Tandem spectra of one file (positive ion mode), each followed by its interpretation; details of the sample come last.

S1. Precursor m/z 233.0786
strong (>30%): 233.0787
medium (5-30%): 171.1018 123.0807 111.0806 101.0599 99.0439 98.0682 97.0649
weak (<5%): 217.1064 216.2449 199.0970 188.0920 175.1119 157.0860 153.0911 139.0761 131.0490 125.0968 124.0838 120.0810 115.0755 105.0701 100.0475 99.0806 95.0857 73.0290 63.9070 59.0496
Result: Low-mass fragments fit 139.0761 C8H11O2+, 125.0968 C8H13O+, 115.0755 C6H11O2+, 111.0806 C7H11O+, 105.0701 C8H9+, 101.0599 C5H9O2+, 99.0806 C6H11O+, 97.0649 C6H9O+, 95.0857 C7H11+, 73.0290 C3H5O2+, 59.0496 C3H7O+. tR 3.2 min.

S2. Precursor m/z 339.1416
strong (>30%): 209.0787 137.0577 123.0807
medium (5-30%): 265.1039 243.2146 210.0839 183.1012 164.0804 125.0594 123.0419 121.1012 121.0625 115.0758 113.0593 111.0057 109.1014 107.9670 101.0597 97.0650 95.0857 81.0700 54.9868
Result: C15H24NaO7+; most likely C15H24O7 as [M+Na]+. No structure assigned. tR 3.8 min.
Peak formulas, by exact mass: 209.0787: C9H14NaO4+ (loss of C6H10O3); 183.1012: C10H15O3+ (loss of C5H9NaO4); 137.0577: C6H10NaO2+; 125.0594: C7H9O2+; 123.0419: C5H8NaO2+; 121.1012: C9H13+; 121.0625: C6H10NaO+; 115.0758: C6H11O2+; 113.0593: C6H9O2+; 111.0057: C3H4NaO3+; 109.1014: C8H13+; 101.0597: C5H9O2+; 97.0650: C6H9O+; 95.0857: C7H11+; 81.0700: C6H9+

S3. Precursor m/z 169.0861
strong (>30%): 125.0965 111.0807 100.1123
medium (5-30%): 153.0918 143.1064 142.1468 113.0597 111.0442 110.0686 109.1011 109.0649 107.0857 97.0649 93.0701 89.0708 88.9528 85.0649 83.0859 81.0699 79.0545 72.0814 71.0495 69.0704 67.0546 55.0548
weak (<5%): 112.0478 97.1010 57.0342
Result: Ion formula C9H13O3+; adduct and structure open. tR 3.8 min.
Peak formulas, by exact mass: 125.0965: C8H13O+ (loss of CO2); 113.0597: C6H9O2+ (loss of C3H4O); 111.0807: C7H11O+ (loss of C2H2O2); 111.0442: C6H7O2+ (loss of C3H6O); 109.0649: C7H9O+ (loss of C2H4O2); 107.0857: C8H11+ (loss of CH2O3); 97.1010: C7H13+ (loss of C2O3); 97.0649: C6H9O+ (loss of C3H4O2); 93.0701: C7H9+ (loss of C2H4O3); 85.0649: C5H9O+ (loss of C4H4O2); 83.0859: C6H11+ (loss of C3H2O3); 81.0699: C6H9+ (loss of C3H4O3); 79.0545: C6H7+ (loss of C3H6O3); 71.0495: C4H7O+ (loss of C5H6O2); 69.0704: C5H9+ (loss of C4H4O3); 67.0546: C5H7+ (loss of C4H6O3); 57.0342: C3H5O+ (loss of C6H8O2); 55.0548: C4H7+ (loss of C5H6O3)

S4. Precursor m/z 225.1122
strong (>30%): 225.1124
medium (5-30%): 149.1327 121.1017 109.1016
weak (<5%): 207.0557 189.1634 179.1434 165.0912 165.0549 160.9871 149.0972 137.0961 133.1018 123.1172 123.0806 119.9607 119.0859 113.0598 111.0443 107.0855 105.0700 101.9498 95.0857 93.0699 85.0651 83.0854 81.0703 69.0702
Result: C12H17O4+; most likely C12H16O4 as [M+H]+. No structure assigned. tR 3.9 min.
Peak formulas, by exact mass: 225.1124: C12H17O4+ precursor; 165.0912: C10H13O2+ (loss of C2H4O2); 165.0549: C9H9O3+ (loss of C3H8O); 149.0972: C10H13O+ (loss of C2H4O3); 137.0961: C9H13O+ (loss of C3H4O3); 133.1018: C10H13+ (loss of C2H4O4); 123.1172: C9H15+ (loss of C3H2O4); 121.1017: C9H13+ (loss of C3H4O4); 119.0859: C9H11+ (loss of C3H6O4); 113.0598: C6H9O2+ (loss of C6H8O2); 111.0443: C6H7O2+ (loss of C6H10O2); 109.1016: C8H13+ (loss of C4H4O4); 107.0855: C8H11+ (loss of C4H6O4); 105.0700: C8H9+ (loss of C4H8O4); 95.0857: C7H11+ (loss of C5H6O4); 93.0699: C7H9+ (loss of C5H8O4); 85.0651: C5H9O+ (loss of C7H8O3); 83.0854: C6H11+ (loss of C6H6O4); 81.0703: C6H9+ (loss of C6H8O4); 69.0702: C5H9+ (loss of C7H8O4)

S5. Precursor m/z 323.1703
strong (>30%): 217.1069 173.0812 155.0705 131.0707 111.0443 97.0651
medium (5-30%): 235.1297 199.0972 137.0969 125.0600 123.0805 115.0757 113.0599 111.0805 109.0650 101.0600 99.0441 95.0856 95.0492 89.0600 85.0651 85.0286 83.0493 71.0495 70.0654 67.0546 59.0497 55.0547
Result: Low-mass fragments fit 137.0969 C9H13O+, 131.0707 C6H11O3+, 115.0757 C6H11O2+, 113.0599 C6H9O2+, 111.0443 C6H7O2+, 109.0650 C7H9O+, 101.0600 C5H9O2+, 97.0651 C6H9O+, 95.0856 C7H11+, 95.0492 C6H7O+, 89.0600 C4H9O2+, 85.0651 C5H9O+, 85.0286 C4H5O2+, 83.0493 C5H7O+, 71.0495 C4H7O+, 70.0654 C4H8N+, 67.0546 C5H7+, 59.0497 C3H7O+, 55.0547 C4H7+. tR 2.6 min.

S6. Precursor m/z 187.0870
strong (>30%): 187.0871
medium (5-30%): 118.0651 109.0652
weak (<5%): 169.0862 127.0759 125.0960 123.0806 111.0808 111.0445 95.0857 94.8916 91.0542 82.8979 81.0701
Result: C11H11N2O+; most likely C11H10N2O as [M+H]+. No structure assigned. This scan alone may not settle the call. tR 3.3 min.
Peak formulas, by exact mass: 187.0871: C11H11N2O+ precursor; 118.0651: C8H8N+ (loss of C3H3NO); 109.0652: C7H9O+ (loss of C4H2N2); 91.0542: C7H7+ (loss of C4H4N2O)

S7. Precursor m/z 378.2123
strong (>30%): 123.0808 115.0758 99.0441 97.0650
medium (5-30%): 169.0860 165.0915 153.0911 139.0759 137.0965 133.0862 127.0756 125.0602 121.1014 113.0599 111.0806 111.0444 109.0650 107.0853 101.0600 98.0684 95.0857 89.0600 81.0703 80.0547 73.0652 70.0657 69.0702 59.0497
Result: Ion formula probably C17H32NO8+. tR 3.0 min.
Peak formulas, by exact mass: 169.0860: C9H13O3+; 165.0915: C10H13O2+; 153.0911: C9H13O2+; 139.0759: C8H11O2+; 137.0965: C9H13O+; 133.0862: C6H13O3+; 127.0756: C7H11O2+; 125.0602: C7H9O2+; 121.1014: C9H13+; 115.0758: C6H11O2+; 113.0599: C6H9O2+; 111.0806: C7H11O+; 111.0444: C6H7O2+; 109.0650: C7H9O+; 107.0853: C8H11+; 101.0600: C5H9O2+; 99.0441: C5H7O2+; 97.0650: C6H9O+; 95.0857: C7H11+; 89.0600: C4H9O2+; 81.0703: C6H9+; 73.0652: C4H9O+; 70.0657: C4H8N+; 69.0702: C5H9+; 59.0497: C3H7O+

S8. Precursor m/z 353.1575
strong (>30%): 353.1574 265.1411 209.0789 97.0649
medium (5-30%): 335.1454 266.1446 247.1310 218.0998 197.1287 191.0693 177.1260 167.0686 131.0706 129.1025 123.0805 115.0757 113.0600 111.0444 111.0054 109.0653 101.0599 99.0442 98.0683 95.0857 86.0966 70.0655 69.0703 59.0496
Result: Formula candidates: C14H21N6O5+ (score 0.61, explains 93%). If right, neutral C14H20N6O5, [M+H]+. Assuming C14H21N6O5+: fragment formulas: 335.1454 C14H19N6O4+, 265.1411 C11H17N6O2+, 247.1310 C11H15N6O+, 209.0789 C7H9N6O2+, 197.1287 C10H17N2O2+, 131.0706 C6H11O3+, 129.1025 C6H13N2O+, 115.0757 C6H11O2+, 113.0600 C6H9O2+, 111.0444 C6H7O2+, 109.0653 C7H9O+, 101.0599 C5H9O2+, 99.0442 C5H7O2+, 97.0649 C6H9O+, 95.0857 C7H11+, 86.0966 C5H12N+, 70.0655 C4H8N+, 69.0703 C5H9+, 59.0496 C3H7O+. tR 2.6 min.

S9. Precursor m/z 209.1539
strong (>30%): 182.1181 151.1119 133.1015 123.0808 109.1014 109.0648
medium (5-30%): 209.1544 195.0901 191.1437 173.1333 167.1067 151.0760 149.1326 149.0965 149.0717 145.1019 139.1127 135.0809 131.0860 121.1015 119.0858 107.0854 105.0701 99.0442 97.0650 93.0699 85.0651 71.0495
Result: C13H21O2+; most likely C13H20O2 as [M+H]+. No structure assigned. tR 2.9 min.
Ranked candidates for C13H20O2 [M+H]+: 0.22 CC(=O)C=CC12OC1(C)CCCC2(C)C; 0.09 3,5,5-trimethyl-4-(3-oxobutyl)cyclohex-2-en-1-one, CC(=O)CCC1C(C)=CC(=O)CC1(C)C; 0.69 other
Peak formulas, by exact mass: 209.1544: C13H21O2+ precursor; 191.1437: C13H19O+ (loss of H2O); 173.1333: C13H17+ (loss of 2 H2O); 167.1067: C10H15O2+ (loss of C3H6); 151.1119: C10H15O+ (loss of C3H6O); 151.0760: C9H11O2+ (loss of C4H10); 149.1326: C11H17+ (loss of C2H4O2); 149.0965: C10H13O+ (loss of C3H8O); 145.1019: C11H13+ (loss of C2H8O2); 139.1127: C9H15O+ (loss of C4H6O); 135.0809: C9H11O+ (loss of C4H10O); 133.1015: C10H13+ (loss of C3H8O2); 131.0860: C10H11+ (loss of C3H10O2); 121.1015: C9H13+ (loss of C4H8O2); 119.0858: C9H11+ (loss of C4H10O2); 109.1014: C8H13+ (loss of C5H8O2); 109.0648: C7H9O+ (loss of C6H12O); 107.0854: C8H11+ (loss of C5H10O2); 105.0701: C8H9+ (loss of C5H12O2); 99.0442: C5H7O2+ (loss of C8H14); 97.0650: C6H9O+ (loss of C7H12O); 93.0699: C7H9+ (loss of C6H12O2); 85.0651: C5H9O+ (loss of C8H12O); 71.0495: C4H7O+ (loss of C9H14O)

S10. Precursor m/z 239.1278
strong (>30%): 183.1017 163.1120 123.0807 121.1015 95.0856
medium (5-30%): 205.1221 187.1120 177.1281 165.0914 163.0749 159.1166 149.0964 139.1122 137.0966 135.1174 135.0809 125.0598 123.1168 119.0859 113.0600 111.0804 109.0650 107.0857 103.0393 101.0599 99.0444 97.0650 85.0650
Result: C13H19O4+; most likely C13H18O4 as [M+H]+. No structure assigned. This scan alone may not settle the call. tR 3.1 min.
Peak formulas, by exact mass: 183.1017: C10H15O3+ (loss of C3H4O); 177.1281: C12H17O+ (loss of CH2O3); 165.0914: C10H13O2+ (loss of C3H6O2); 163.1120: C11H15O+ (loss of C2H4O3); 163.0749: C10H11O2+ (loss of C3H8O2); 159.1166: C12H15+ (loss of CH4O4); 149.0964: C10H13O+ (loss of C3H6O3); 139.1122: C9H15O+ (loss of C4H4O3); 137.0966: C9H13O+ (loss of C4H6O3); 135.1174: C10H15+ (loss of C3H4O4); 135.0809: C9H11O+ (loss of C4H8O3); 125.0598: C7H9O2+ (loss of C6H10O2); 123.1168: C9H15+ (loss of C4H4O4); 121.1015: C9H13+ (loss of C4H6O4); 119.0859: C9H11+ (loss of C4H8O4); 113.0600: C6H9O2+ (loss of C7H10O2); 111.0804: C7H11O+ (loss of C6H8O3); 109.0650: C7H9O+ (loss of C6H10O3); 107.0857: C8H11+ (loss of C5H8O4); 103.0393: C4H7O3+ (loss of C9H12O); 101.0599: C5H9O2+ (loss of C8H10O2); 99.0444: C5H7O2+ (loss of C8H12O2); 97.0650: C6H9O+ (loss of C7H10O3); 95.0856: C7H11+ (loss of C6H8O4); 85.0650: C5H9O+ (loss of C8H10O3)

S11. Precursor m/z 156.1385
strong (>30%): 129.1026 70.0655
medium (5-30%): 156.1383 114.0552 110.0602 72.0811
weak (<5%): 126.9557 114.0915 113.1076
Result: Ion formula probably C9H18NO+. tR 0.6 min.
Peak formulas, by exact mass: 156.1383: C9H18NO+ precursor; 114.0915: C6H12NO+ (loss of C3H6); 72.0811: C4H10N+ (loss of C5H8O); 70.0655: C4H8N+ (loss of C5H10O)

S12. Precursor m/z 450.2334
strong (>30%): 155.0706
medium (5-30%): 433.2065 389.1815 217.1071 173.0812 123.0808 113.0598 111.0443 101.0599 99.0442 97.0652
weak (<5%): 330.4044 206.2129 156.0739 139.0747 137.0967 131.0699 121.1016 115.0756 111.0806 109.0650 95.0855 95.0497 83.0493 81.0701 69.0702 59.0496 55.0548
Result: Tentatively 1,4,7,14,17,20-hexaoxacyclohexacosane-8,13,21,26-tetrone, O=C1CCCCC(=O)OCCOCCOC(=O)CCCCC(=O)OCCOCCO1 (C20H32O10, [M+NH4]+). tR 4.0 min.
Ranked candidates for C20H32O10 [M+NH4]+: 0.54 1,4,7,14,17,20-hexaoxacyclohexacosane-8,13,21,26-tetrone, O=C1CCCCC(=O)OCCOCCOC(=O)CCCCC(=O)OCCOCCO1; 0.46 other
Peak formulas, by exact mass: 433.2065: C20H33O10+ (loss of NH3); 389.1815: C18H29O9+ (loss of C2H7NO); 217.1071: C10H17O5+; 173.0812: C8H13O4+; 155.0706: C8H11O3+; 115.0756: C6H11O2+; 113.0598: C6H9O2+; 111.0443: C6H7O2+; 101.0599: C5H9O2+; 99.0442: C5H7O2+; 97.0652: C6H9O+; 83.0493: C5H7O+

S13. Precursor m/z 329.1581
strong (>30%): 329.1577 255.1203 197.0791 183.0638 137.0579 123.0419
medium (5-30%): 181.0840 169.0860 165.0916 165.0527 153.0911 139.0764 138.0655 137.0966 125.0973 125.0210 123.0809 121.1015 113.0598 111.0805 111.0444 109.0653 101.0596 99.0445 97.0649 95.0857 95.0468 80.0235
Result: C14H26NaO7+; most likely C14H26O7 as [M+Na]+. No structure assigned. tR 3.0 min.
Peak formulas, by exact mass: 329.1577: C14H26NaO7+ precursor; 255.1203: C11H20NaO5+ (loss of C3H6O2); 197.0791: C8H14NaO4+ (loss of C6H12O3); 183.0638: C7H12NaO4+ (loss of C7H14O3); 181.0840: C8H14NaO3+ (loss of C6H12O4); 169.0860: C9H13O3+ (loss of C5H13NaO4); 165.0916: C10H13O2+ (loss of C4H13NaO5); 165.0527: C7H10NaO3+ (loss of C7H16O4); 153.0911: C9H13O2+ (loss of C5H13NaO5); 139.0764: C8H11O2+ (loss of C6H15NaO5); 137.0966: C9H13O+ (loss of C5H13NaO6); 137.0579: C6H10NaO2+ (loss of C8H16O5); 125.0973: C8H13O+; 125.0210: C4H6NaO3+; 123.0419: C5H8NaO2+; 121.1015: C9H13+; 113.0598: C6H9O2+; 111.0805: C7H11O+; 111.0444: C6H7O2+; 109.0653: C7H9O+; 101.0596: C5H9O2+; 99.0445: C5H7O2+; 97.0649: C6H9O+; 95.0857: C7H11+; 95.0468: C4H8NaO+

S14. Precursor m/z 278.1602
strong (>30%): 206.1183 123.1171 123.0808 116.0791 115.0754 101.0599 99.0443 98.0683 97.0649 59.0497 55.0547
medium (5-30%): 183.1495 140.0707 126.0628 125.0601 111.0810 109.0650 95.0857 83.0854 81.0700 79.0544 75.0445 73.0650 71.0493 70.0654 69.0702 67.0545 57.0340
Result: Ion formula probably C12H24NO6+. tR 2.7 min.
Peak formulas, by exact mass: 206.1183: C12H16NO2+ (loss of H8O4); 125.0601: C7H9O2+ (loss of C5H15NO4); 123.1171: C9H15+ (loss of C3H9NO6); 115.0754: C6H11O2+ (loss of C6H13NO4); 111.0810: C7H11O+ (loss of C5H13NO5); 109.0650: C7H9O+ (loss of C5H15NO5); 101.0599: C5H9O2+ (loss of C7H15NO4); 99.0443: C5H7O2+ (loss of C7H17NO4); 97.0649: C6H9O+ (loss of C6H15NO5); 95.0857: C7H11+ (loss of C5H13NO6); 83.0854: C6H11+ (loss of C6H13NO6); 81.0700: C6H9+ (loss of C6H15NO6); 79.0544: C6H7+ (loss of C6H17NO6); 75.0445: C3H7O2+; 73.0650: C4H9O+; 71.0493: C4H7O+; 69.0702: C5H9+; 67.0545: C5H7+; 59.0497: C3H7O+; 57.0340: C3H5O+; 55.0547: C4H7+

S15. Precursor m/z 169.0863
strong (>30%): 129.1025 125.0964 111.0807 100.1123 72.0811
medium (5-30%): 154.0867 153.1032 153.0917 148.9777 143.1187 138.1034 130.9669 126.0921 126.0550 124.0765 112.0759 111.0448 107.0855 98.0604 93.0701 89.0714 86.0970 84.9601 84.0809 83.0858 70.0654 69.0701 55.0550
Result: Neutral losses: CO2 to 125.0964, C3H2O3 to 83.0858. Low-mass fragments fit 153.0917 C9H13O2+, 125.0964 C8H13O+, 124.0765 C7H10NO+, 112.0759 C6H10NO+, 111.0807 C7H11O+, 111.0448 C6H7O2+, 107.0855 C8H11+, 98.0604 C5H8NO+, 93.0701 C7H9+, 89.0714 C3H9N2O+, 83.0858 C6H11+, 69.0701 C5H9+, 55.0550 C4H7+. tR 0.7 min.

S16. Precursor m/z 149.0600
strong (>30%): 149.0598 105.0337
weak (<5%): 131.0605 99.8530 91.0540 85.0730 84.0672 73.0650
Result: Tentatively Cinnamic acid, O=C(O)C=Cc1ccccc1 (C9H8O2, [M+H]+). tR 2.3 min.
Ranked candidates for C9H8O2 [M+H]+: 0.56 Cinnamic acid, O=C(O)C=Cc1ccccc1; 0.11 Vinyl benzoate, C=COC(=O)c1ccccc1; 0.33 other
Peak formulas, by exact mass: 149.0598: C9H9O2+ precursor; 105.0337: C7H5O+ (loss of C2H4O); 91.0540: C7H7+ (loss of C2H2O2)

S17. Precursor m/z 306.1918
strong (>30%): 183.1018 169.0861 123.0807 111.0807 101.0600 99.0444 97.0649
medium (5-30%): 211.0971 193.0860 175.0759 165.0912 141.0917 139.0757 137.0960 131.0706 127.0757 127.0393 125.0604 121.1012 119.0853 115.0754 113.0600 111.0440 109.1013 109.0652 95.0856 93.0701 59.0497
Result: Ion formula C14H28NO6+; adduct and structure open. This ion alone may not settle the call. tR 2.8 min.
Peak formulas, by exact mass: 211.0971: C11H15O4+ (loss of C3H13NO2); 193.0860: C11H13O3+ (loss of C3H15NO3); 175.0759: C11H11O2+ (loss of C3H17NO4); 165.0912: C10H13O2+ (loss of C4H15NO4); 141.0917: C8H13O2+ (loss of C6H15NO4); 139.0757: C8H11O2+ (loss of C6H17NO4); 137.0960: C9H13O+ (loss of C5H15NO5); 131.0706: C6H11O3+ (loss of C8H17NO3); 127.0757: C7H11O2+ (loss of C7H17NO4); 127.0393: C6H7O3+ (loss of C8H21NO3); 125.0604: C7H9O2+ (loss of C7H19NO4); 121.1012: C9H13+ (loss of C5H15NO6); 119.0853: C9H11+ (loss of C5H17NO6); 115.0754: C6H11O2+ (loss of C8H17NO4); 113.0600: C6H9O2+ (loss of C8H19NO4); 111.0807: C7H11O+ (loss of C7H17NO5); 111.0440: C6H7O2+ (loss of C8H21NO4); 109.1013: C8H13+ (loss of C6H15NO6); 109.0652: C7H9O+ (loss of C7H19NO5); 101.0600: C5H9O2+; 99.0444: C5H7O2+; 97.0649: C6H9O+; 95.0856: C7H11+; 93.0701: C7H9+; 59.0497: C3H7O+

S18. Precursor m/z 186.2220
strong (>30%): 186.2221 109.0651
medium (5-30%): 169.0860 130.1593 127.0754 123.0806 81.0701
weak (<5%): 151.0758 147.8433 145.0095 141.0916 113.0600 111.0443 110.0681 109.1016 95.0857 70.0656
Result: Ion formula probably C12H28N+. The call may need more than this one scan. tR 3.2 min.

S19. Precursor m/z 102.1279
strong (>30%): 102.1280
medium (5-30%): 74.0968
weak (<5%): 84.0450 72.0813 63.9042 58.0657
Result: [M+H]+ of C6H15N, probably Triethylamine, CCN(CC)CC. Class: Organonitrogen compounds. tR 0.6 min.
Ranked candidates for C6H15N [M+H]+: 0.76 Triethylamine, CCN(CC)CC; 0.24 other
Peak formulas, by exact mass: 102.1280: C6H16N+ precursor; 74.0968: C4H12N+ (loss of C2H4); 72.0813: C4H10N+ (loss of C2H6); 58.0657: C3H8N+ (loss of C3H8)

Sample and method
Organism or sample type: Homo sapiens
Mass spectrometer: Q Exactive
Material: tooth crown (enamel and dentin)
Treatment: peroxymonosulfate bleaching
Method: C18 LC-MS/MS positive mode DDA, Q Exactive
Project: phase 3 300 human teeth samples
